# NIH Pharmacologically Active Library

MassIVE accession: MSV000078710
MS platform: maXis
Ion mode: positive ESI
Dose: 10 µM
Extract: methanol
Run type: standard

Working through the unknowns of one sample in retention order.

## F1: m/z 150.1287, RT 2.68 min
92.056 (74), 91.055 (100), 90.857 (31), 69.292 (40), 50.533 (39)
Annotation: Ion formula C10H16N+; adduct and structure open. This scan alone may not settle the call. Much of the strong signal is not assigned to this ion.

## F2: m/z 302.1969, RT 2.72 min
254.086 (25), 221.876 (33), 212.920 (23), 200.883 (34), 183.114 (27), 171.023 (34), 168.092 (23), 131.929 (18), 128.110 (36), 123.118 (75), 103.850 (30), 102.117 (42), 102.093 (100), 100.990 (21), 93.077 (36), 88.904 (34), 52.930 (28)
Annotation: Ion formula C15H28NO5+; adduct and structure open. This scan alone may not settle the call. Much of the strong signal is not assigned to this ion.

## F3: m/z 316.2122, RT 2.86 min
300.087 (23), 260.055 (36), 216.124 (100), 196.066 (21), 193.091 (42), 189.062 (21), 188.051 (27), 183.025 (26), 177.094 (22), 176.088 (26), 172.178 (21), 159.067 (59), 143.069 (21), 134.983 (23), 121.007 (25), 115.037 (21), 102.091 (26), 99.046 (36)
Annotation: C16H30NO5+; most likely C16H29NO5 as [M+H]+. No structure assigned. Much of the strong signal is not assigned to this ion.

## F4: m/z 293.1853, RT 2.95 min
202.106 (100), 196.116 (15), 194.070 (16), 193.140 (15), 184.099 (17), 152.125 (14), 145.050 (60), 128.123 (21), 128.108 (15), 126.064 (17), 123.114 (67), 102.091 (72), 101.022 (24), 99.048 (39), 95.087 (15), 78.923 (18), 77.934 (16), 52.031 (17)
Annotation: Tentative composition C16H25N2O3+. This scan alone may not settle the call. Much of the strong signal is not assigned to this ion.

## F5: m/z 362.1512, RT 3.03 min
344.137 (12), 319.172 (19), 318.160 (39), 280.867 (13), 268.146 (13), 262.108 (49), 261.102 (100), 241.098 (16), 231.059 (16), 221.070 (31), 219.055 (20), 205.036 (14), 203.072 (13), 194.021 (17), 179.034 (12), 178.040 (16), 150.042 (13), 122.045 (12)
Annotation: Likely Levofloxacin, CC1COc2c(N3CCN(C)CC3)c(F)cc3c(=O)c(C(=O)O)cn1c23 (C18H20FN3O4, [M+H]+).
Possible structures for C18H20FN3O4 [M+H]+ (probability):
Levofloxacin, CC1COc2c(N3CCN(C)CC3)c(F)cc3c(=O)c(C(=O)O)cn1c23 78%
CC1C(F)Oc2c(N3CCN(C)CC3)ccc3c(=O)c(C(=O)O)cn1c23 4%
CC1COc2c(F)c(N3CCN(C)CC3)cc3c(=O)c(C(=O)O)cn1c23 3%
CC1CN(c2c(F)cc3c(=O)c(C(=O)O)cn4c3c2OCC4C)CCN1 3%
COc1c(N2CCNCC2)c(F)cc2c(=O)c(C(=O)O)cn(C3CC3)c12 3%
other 9%
Assigned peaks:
122.045: C3H8NO4+
179.034: C9H7O4+
219.055: C11H8FN2O2+
221.070: C11H10FN2O2+
231.059: C17H8F+
318.160: C17H21FN3O2+ (CO2 lost)
344.137: C18H19FN3O3+ (H2O lost)

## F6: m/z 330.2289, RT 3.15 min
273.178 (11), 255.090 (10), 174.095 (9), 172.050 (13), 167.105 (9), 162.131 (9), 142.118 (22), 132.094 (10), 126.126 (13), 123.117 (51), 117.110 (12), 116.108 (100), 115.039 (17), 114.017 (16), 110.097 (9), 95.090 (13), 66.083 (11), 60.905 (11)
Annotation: C17H32NO5+; most likely C17H31NO5 as [M+H]+. No structure assigned. This scan alone may not settle the call.
Assigned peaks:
110.097: C7H12N+
114.017: C4H4NO3+
115.039: C5H7O3+
116.108: C6H14NO+
123.117: C9H15+
126.126: C8H16N+
167.105: C10H15O2+

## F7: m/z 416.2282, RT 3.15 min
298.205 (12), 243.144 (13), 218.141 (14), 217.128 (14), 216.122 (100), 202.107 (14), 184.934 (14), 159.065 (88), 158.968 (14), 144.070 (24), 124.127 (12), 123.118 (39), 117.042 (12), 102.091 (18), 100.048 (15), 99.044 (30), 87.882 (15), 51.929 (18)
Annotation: C20H34NO8+; most likely C20H33NO8 as [M+H]+. No structure assigned. This scan alone may not settle the call.
Possible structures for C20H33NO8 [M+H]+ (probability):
COC(=O)CCC(=O)OCCN1C(C)(C)CC(OC(=O)CCC(=O)O)CC1(C)C (in silico) 14%
other 86%
Assigned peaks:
99.044: C5H7O2+
102.091: C5H12NO+
123.118: C9H15+
159.065: C7H11O4+
202.107: C9H16NO4+
216.122: C10H18NO4+

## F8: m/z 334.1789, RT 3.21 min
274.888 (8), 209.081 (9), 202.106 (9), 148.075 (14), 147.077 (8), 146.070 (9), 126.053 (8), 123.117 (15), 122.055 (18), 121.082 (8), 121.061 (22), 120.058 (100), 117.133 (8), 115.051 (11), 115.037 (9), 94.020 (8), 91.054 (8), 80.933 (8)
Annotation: C20H25NNaO2+; most likely C20H25NO2 as [M+Na]+. No structure assigned. Another ion of the same compound would help confirm this.
Assigned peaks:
91.054: C7H7+
123.117: C9H15+
126.053: C4H9NNaO2+
147.077: C8H12NaO+
148.075: C9H10NO+
